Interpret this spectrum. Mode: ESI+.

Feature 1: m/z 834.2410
- 169.0487 ... 0.20 C8H9O4+
- 191.0740 ... 0.21
- 221.0854 ... 0.47
- 225.0275 ... 0.23
- 239.0900 ... 0.96 C12H15O5+
- 267.0067 ... 0.20
- 267.0819 ... 0.18 C20H11O+
- 268.9965 ... 0.21 C3H9O14+
- 281.0439 ... 0.52 C16H9O5+
- 282.0514 ... 0.26
- 285.0197 ... 0.22
- 299.0558 ... 0.59 C16H11O6+
- 300.0555 ... 0.21 C8H14NO11+
- 326.9748 ... 0.34
- 356.0695 ... 1.00
- 357.0636 ... 0.51
- 382.1095 ... 0.18 C24H16NO4+
- 392.2831 ... 0.20
- 415.0278 ... 0.19 C19H11O11+
- 432.0845 ... 0.20
- 831.5936 ... 0.32
- 832.5915 ... 0.24
-> Best ion formula, uncertain: C38H44NO20+. Confidence 0.58. Observed at 10.8 min.

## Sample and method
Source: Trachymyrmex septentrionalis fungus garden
Instrument: maXis
This injection: latitude and longitude as deposited: 30.34 N, 84.25 W; method: reverse phase C18, ESI positive, maXis Q-TOF; extract: dichloromethane-methanol 2:1; material: fungus garden
Study: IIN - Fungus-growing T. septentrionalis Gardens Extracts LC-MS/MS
